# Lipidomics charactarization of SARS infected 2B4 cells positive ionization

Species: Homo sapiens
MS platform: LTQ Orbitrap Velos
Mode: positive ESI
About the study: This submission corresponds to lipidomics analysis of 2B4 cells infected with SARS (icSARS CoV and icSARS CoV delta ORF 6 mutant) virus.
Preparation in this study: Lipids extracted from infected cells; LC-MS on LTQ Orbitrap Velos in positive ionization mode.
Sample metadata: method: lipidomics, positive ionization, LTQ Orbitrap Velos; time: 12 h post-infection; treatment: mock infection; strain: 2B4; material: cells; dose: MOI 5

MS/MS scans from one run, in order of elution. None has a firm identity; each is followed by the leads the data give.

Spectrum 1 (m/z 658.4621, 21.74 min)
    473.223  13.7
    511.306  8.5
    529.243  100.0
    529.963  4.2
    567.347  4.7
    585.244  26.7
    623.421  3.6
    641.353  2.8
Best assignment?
The ion is C39H64NO7+. A better scan would help confirm this. Some main peaks are unassigned, so the spectrum may be mixed.

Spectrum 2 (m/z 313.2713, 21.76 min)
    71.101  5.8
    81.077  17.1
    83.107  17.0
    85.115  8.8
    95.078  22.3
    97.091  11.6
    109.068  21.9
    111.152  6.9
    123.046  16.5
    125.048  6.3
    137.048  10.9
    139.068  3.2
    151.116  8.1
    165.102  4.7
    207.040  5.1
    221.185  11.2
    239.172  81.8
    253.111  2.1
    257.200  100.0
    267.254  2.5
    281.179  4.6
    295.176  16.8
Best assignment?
The ion is C19H37O3+. A better scan would help confirm this. Some main peaks are unassigned, so the spectrum may be mixed.

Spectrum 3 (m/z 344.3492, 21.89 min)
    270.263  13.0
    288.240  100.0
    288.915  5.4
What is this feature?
Best ion formula, uncertain: C21H46NO2+. A better scan would help confirm this. Some main peaks are unassigned, so the spectrum may be mixed.

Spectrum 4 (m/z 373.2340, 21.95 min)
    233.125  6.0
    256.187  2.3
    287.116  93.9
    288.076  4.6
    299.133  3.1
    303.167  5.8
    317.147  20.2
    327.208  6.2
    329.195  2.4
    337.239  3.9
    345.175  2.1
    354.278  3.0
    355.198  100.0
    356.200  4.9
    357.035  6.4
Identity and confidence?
The ion is C23H33O4+. A better scan would help confirm this. Some main peaks are unassigned, so the spectrum may be mixed.

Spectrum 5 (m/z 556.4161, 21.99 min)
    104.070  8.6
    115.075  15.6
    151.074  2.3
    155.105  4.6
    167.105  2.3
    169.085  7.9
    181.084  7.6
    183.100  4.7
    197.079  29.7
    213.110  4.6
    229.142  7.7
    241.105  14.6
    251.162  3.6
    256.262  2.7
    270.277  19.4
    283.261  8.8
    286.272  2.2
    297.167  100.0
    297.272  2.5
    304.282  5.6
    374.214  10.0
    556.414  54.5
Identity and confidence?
Best ion formula, uncertain: C31H58NO7+.

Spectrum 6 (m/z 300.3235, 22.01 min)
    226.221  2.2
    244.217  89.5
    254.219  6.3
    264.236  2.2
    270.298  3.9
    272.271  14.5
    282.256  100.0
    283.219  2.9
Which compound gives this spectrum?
The ion is C19H42NO+. A better scan would help confirm this. Some main peaks are unassigned, so the spectrum may be mixed.

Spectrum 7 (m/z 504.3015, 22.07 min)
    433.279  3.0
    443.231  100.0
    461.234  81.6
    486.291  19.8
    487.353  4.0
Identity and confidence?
Best ion formula, uncertain: C23H48NNaO7P+. A better scan would help confirm this. Some main peaks are unassigned, so the spectrum may be mixed.

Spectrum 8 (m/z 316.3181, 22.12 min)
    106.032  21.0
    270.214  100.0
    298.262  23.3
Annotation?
The ion is C19H42NO2+.

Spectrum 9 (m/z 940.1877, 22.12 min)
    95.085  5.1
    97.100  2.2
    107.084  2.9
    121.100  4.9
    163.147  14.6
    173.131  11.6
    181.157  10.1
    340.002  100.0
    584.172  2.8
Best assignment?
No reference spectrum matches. Formula: undetermined. Small ions: 173.131 C13H17+, 163.147 C12H19+, 95.085 C7H11+.

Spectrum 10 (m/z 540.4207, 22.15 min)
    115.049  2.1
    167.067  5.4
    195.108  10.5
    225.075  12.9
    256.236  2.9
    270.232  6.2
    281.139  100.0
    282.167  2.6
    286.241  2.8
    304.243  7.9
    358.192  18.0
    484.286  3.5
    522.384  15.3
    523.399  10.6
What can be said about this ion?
Best ion formula, uncertain: C31H58NO6+. A better scan would help confirm this.

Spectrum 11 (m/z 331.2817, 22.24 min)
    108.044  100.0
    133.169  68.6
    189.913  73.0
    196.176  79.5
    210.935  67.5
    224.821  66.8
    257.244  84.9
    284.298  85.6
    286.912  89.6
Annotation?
The ion is C19H39O4+. A better scan would help confirm this.

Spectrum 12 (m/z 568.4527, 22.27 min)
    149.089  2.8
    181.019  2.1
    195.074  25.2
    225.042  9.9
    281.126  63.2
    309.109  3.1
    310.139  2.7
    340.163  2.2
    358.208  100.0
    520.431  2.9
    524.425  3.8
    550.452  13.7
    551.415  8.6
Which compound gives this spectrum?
Best ion formula, uncertain: C33H62NO6+. A better scan would help confirm this.

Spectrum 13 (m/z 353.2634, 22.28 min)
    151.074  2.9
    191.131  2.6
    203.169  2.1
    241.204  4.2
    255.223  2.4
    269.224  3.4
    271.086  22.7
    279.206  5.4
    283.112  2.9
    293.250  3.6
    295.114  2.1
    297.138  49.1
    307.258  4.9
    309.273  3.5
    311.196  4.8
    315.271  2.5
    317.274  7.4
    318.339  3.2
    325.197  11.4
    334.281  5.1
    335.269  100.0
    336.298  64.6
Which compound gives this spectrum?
Best ion formula, uncertain: C19H38NaO4+. This ion alone may not settle the call. Some main peaks are unassigned, so the spectrum may be mixed.

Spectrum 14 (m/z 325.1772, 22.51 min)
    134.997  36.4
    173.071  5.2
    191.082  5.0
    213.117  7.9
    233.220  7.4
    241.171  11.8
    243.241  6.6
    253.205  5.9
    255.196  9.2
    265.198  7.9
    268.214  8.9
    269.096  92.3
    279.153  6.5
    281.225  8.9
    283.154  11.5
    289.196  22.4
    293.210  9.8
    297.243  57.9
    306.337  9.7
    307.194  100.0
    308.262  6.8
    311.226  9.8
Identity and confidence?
Best ion formula, uncertain: C21H25O3+. A better scan would help confirm this. Some main peaks are unassigned, so the spectrum may be mixed.

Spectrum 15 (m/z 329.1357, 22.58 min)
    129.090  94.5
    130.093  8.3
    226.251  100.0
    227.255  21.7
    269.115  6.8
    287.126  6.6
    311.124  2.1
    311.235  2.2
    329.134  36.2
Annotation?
Best ion formula, uncertain: C19H21O5+. A better scan would help confirm this.

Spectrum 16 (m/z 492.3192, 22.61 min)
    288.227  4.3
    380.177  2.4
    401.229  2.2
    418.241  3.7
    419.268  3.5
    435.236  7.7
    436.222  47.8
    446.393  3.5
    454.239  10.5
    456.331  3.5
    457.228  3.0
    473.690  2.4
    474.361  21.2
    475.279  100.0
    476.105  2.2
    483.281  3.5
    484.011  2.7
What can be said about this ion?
Best ion formula, uncertain: C28H47NO4P+. This ion alone may not settle the call. Some main peaks are unassigned, so the spectrum may be mixed.

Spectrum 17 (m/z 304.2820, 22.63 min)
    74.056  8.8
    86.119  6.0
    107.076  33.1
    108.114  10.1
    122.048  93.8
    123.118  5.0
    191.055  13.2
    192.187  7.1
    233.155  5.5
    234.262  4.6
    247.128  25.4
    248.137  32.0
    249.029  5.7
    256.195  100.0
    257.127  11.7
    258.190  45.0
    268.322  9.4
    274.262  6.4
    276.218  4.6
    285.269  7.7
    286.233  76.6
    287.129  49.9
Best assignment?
Best ion formula, uncertain: C17H38NO3+. A better scan would help confirm this. Some main peaks are unassigned, so the spectrum may be mixed.

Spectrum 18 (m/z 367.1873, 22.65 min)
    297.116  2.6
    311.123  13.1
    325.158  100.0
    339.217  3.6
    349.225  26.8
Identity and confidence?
Best ion formula, uncertain: C23H27O4+. A better scan would help confirm this. Some main peaks are unassigned, so the spectrum may be mixed.

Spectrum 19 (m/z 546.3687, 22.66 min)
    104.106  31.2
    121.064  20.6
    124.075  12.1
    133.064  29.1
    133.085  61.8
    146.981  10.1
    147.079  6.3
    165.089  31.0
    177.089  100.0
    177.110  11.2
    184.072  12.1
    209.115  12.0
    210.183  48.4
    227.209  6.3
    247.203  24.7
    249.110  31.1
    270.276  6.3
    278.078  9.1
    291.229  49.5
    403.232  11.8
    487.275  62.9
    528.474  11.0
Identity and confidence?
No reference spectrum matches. Formula: undetermined. Small ions: 133.085 C6H13O3+, 124.075 C7H10NO+, 121.064 C8H9O+, 104.106 C5H14NO+. Commonly read as 133.085 (polyethylene glycol unit), 104.106 (choline), though other structures fit.

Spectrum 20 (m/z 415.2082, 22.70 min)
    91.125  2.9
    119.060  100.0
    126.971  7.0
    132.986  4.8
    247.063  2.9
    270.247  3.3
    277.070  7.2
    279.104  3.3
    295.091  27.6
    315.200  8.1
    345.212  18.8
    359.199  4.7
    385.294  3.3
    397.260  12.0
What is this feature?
Best ion formula, uncertain: C24H31O6+. A better scan would help confirm this. Some main peaks are unassigned, so the spectrum may be mixed.

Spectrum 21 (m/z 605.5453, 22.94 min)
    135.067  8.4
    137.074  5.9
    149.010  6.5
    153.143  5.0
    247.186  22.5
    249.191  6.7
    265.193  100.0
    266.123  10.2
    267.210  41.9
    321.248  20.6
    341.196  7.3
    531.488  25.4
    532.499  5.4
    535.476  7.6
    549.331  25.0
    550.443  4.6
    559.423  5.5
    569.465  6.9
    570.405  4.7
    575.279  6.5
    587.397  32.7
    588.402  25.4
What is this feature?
The ion is C39H73O4+. A better scan would help confirm this.

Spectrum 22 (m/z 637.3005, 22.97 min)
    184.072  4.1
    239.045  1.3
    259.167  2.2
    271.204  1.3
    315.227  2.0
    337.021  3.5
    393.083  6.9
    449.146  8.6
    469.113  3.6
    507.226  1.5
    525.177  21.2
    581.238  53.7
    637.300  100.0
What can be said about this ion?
Best ion formula, uncertain: C33H51O8P2+.
Structure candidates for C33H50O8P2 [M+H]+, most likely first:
- CC(C)(C)c1ccc(OP2(=O)OCC3(CO2)COP(=O)(Oc2ccc(C(C)(C)C)cc2C(C)(C)C)OC3)c(C(C)(C)C)c1, p=0.41
- not listed, p=0.59
